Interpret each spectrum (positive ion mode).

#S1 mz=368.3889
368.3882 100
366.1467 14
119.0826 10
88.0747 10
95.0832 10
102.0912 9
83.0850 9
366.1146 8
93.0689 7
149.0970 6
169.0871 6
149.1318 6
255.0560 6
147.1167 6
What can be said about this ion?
Best ion formula, uncertain: C24H50NO+. The call may need more than this one scan. Retention time: 9.4 min.

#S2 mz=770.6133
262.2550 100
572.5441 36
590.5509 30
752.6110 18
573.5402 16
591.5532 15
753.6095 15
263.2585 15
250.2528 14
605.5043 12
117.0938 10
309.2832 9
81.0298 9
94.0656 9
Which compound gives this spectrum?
Best ion formula, uncertain: C44H84NO9+. Retention time: 9.5 min.
Assigned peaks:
  94.0656 = C6H8N+
  250.2528 = C17H32N+
  572.5441 = C38H70NO2+ loss of C6H14O7
  573.5402 = C42H69+ loss of C2H15NO9
  590.5509 = C38H72NO3+ loss of C6H12O6
  591.5532 = C42H71O+ loss of C2H13NO8
  605.5043 = C37H67NO5+•
  753.6095 = C44H83NO8+•

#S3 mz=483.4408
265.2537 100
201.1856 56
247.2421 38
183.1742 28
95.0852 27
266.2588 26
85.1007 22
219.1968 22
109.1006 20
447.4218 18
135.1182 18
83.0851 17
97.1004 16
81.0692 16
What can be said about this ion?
[M+H]+ of C30H58O4; a weak lead is 12-dodecanoyloxyoctadecanoic acid, CCCCCCCCCCCC(=O)OC(CCCCCC)CCCCCCCCCCC(=O)O or something close to it. Retention time: 9.5 min.
Candidates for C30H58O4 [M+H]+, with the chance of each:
  FAHFA 30:0, CCCCCCCCCCCC(=O)OC(CCCCCCCCC)CCCCCCCC(=O)O: 0.10
  12-dodecanoyloxyoctadecanoic acid, CCCCCCCCCCCC(=O)OC(CCCCCC)CCCCCCCCCCC(=O)O: 0.10
  10-dodecanoyloxyoctadecanoic acid, CCCCCCCCCCCC(=O)OC(CCCCCCCC)CCCCCCCCC(=O)O: 0.04
  something else: 0.76
Assigned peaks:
  81.0692 = C6H9+
  83.0851 = C6H11+
  85.1007 = C6H13+
  95.0852 = C7H11+
  97.1004 = C7H13+
  109.1006 = C8H13+
  183.1742 = C12H23O+
  201.1856 = C12H25O2+
  219.1968 = C12H27O3+
  247.2421 = C18H31+
  265.2537 = C18H33O+
  447.4218 = C30H55O2+ loss of 2 H2O

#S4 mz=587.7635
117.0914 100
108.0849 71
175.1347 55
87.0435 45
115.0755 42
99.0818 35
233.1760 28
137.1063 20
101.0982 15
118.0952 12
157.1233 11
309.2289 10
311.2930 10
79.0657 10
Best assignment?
Fragments with one fitting formula: 157.1233 C9H17O2+, 117.0914 C6H13O2+, 87.0435 C4H7O2+. No confident formula. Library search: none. Retention time: 9.4 min.

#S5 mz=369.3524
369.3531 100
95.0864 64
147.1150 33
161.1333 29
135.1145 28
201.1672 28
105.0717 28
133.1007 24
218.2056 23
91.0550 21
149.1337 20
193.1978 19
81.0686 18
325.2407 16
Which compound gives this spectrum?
Best ion formula, uncertain: C27H45+. Much of the strong signal is not assigned to this ion. Retention time: 9.5 min.

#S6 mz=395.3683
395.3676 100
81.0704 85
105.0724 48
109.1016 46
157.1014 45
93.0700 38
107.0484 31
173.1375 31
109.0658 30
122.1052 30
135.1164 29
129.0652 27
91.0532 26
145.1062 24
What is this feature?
Best ion formula, uncertain: C29H47+. Much of the strong signal is not assigned to this ion. Retention time: 9.3 min.

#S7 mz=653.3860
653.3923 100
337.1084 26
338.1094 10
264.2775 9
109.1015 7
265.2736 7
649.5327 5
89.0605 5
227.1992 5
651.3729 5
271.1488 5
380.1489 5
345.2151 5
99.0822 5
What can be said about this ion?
Fragments with one fitting formula: 109.1015 C8H13+, 89.0605 C4H9O2+. Commonly read as 89.0605 (polyethylene glycol unit), though other structures fit. No confident formula. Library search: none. Retention time: 9.5 min.

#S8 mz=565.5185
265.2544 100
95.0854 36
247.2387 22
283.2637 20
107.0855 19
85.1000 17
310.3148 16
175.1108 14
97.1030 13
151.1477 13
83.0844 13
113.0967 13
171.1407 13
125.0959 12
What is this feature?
Best ion formula, uncertain: C36H69O4+. Retention time: 9.5 min.
Assigned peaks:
  95.0854 = C7H11+
  107.0855 = C8H11+
  113.0967 = C7H13O+
  125.0959 = C8H13O+
  151.1477 = C11H19+
  265.2544 = C18H33O+
  283.2637 = C18H35O2+

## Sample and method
Organism: Homo sapiens
Mass spectrometer: maXis
Material: stool
Cesarean delivery: No
Clinical group: rotavirus vaccine responder
Treatment: antibiotic use: <1 week
Extract: 90% ethanol
Title: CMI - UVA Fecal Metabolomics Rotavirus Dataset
